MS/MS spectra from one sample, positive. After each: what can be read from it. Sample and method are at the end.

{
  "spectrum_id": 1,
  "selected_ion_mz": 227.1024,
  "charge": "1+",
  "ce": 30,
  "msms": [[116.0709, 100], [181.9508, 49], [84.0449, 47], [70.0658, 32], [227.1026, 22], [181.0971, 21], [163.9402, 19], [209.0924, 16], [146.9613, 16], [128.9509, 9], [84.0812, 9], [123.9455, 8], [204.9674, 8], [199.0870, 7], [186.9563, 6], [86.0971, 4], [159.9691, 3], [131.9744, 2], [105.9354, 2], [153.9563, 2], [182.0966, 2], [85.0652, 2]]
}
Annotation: [M+H]+ of C10H14N2O4; a weak lead is PyroGlu-Pro, O=C1CCC(C(=O)N2CCCC2C(=O)O)N1 or something close to it. Likely class: Carboxylic acids and derivatives. Confidence 0.51. RT 360 s.
Ranked candidates: PyroGlu-Pro, O=C1CCC(C(=O)N2CCCC2C(=O)O)N1 as [M+H]+, p=14% | CC1=NC(C(=O)N2CCCC2C(=O)O)CO1 as [M+H]+, p=5% | Glu-Pro, NC(CCC(=O)O)C(=O)N1CCCC1C(=O)O as [M+H-H2O]+, p=5% | something else, p=76%
Peaks: 227.1026 C10H15N2O4+ precursor | 209.0924 C10H13N2O3+ | 181.0971 C9H13N2O2+ | 116.0709 C5H10NO2+ | 86.0971 C5H12N+ | 84.0812 C5H10N+ | 84.0449 C4H6NO+ | 70.0658 C4H8N+

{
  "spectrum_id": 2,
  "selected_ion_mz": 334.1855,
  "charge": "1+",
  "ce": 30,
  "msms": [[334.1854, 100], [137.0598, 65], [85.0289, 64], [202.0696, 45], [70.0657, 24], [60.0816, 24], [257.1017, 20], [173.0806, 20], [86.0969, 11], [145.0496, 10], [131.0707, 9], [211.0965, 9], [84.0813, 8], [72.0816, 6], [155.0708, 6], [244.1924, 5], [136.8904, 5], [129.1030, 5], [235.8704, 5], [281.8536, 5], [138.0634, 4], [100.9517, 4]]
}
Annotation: Likely the lipid CAR 8:1;O3 (C15H27NO7, [M+H]+). Confidence 0.81. RT 360 s.
Peaks: 334.1854 C15H28NO7+ precursor | 257.1017 C12H17O6+ | 173.0806 C8H13O4+ | 155.0708 C8H11O3+ | 145.0496 C6H9O4+ | 137.0598 C8H9O2+ | 131.0707 C6H11O3+ | 86.0969 C5H12N+ | 85.0289 C4H5O2+ | 84.0813 C5H10N+ | 72.0816 C4H10N+ | 70.0657 C4H8N+ | 60.0816 C3H10N+

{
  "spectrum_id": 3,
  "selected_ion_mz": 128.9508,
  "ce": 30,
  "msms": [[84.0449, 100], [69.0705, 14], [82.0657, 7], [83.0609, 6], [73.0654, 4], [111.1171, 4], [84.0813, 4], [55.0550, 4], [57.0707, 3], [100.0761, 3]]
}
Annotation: No formula scored well. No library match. The spectrum may be mixed. RT 360 s.

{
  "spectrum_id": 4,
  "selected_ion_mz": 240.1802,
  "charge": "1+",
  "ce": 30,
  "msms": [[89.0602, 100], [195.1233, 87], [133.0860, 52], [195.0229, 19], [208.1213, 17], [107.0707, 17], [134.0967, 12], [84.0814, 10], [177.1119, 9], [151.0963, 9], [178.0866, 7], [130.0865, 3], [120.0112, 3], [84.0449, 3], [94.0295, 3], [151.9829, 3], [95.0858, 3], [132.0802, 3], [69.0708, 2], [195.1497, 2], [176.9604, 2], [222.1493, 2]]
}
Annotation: Likely 3,6,9,12-Tetraoxatetradecan-1-ol, CCOCCOCCOCCOCCO (C10H22O5, [M+NH4]+). Likely class: Organooxygen compounds. Confidence 0.70. RT 359 s.
Ranked candidates for C10H22O5 [M+NH4]+: 3,6,9,12-Tetraoxatetradecan-1-ol, CCOCCOCCOCCOCCO, p=70% | something else, p=30%
Peaks: 195.1233 C8H19O5+ | 177.1119 C8H17O4+ | 151.0963 C6H15O4+ | 107.0707 C4H11O3+ | 89.0602 C4H9O2+

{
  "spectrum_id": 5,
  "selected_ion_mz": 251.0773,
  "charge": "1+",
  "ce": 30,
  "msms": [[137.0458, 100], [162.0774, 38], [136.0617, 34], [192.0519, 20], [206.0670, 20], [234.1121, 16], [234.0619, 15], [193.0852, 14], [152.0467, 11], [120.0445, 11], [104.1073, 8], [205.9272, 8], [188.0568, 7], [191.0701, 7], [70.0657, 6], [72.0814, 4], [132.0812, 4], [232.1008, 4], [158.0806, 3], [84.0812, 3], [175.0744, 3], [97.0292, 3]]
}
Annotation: Ion formula C10H11N4O4+; adduct and structure open. This scan alone may not settle the call. RT 358 s.

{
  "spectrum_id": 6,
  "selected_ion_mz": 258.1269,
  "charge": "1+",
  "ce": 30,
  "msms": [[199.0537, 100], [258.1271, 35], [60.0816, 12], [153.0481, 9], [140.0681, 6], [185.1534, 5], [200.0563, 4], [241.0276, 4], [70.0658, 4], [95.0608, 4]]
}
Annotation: Losses from the precursor: C3H9N to 199.0537. Ranked ion formulas (unconfirmed): C11H20N3O2S+ (68% of fragment height). The first would be C11H19N3O2S as [M+H]+. Under C11H20N3O2S+: assigned ions: 199.0537 C8H11N2O2S+, 153.0481 C7H9N2S+, 60.0816 C3H10N+. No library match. RT 358 s.

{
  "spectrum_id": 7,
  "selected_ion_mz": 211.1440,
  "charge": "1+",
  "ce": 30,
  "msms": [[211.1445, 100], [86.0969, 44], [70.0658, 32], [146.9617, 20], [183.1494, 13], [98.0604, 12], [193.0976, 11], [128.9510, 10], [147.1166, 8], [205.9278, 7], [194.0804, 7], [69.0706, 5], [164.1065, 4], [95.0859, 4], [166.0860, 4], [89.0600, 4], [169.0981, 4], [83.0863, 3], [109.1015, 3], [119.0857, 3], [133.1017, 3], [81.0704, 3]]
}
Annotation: Losses from the precursor: CO to 183.1494. Low-mass fragments fit 147.1166 C11H15+, 133.1017 C10H13+, 119.0857 C9H11+, 109.1015 C8H13+, 98.0604 C5H8NO+, 95.0859 C7H11+, 89.0600 C4H9O2+, 86.0969 C5H12N+, 83.0863 C6H11+, 81.0704 C6H9+, 70.0658 C4H8N+, 69.0706 C5H9+. No formula scored well. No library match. RT 359 s.

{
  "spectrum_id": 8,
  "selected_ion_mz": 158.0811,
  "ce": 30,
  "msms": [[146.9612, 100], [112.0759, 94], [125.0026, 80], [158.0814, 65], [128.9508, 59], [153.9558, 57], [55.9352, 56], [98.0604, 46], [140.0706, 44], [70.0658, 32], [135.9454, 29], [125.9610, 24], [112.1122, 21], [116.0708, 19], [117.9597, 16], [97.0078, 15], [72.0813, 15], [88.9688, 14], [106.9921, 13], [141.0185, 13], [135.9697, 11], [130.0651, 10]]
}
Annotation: Ion formula C7H12NO3+; adduct and structure open. The spectrum may be mixed. RT 360 s.

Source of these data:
Sample origin: Mus musculus
Acquired on: Thermo Q Exactive Orbitrap
Time: day 21 after surgery
Method: positive mode
Strain: C57BL/6
Material: kidney
Treatment: sham surgery
Study: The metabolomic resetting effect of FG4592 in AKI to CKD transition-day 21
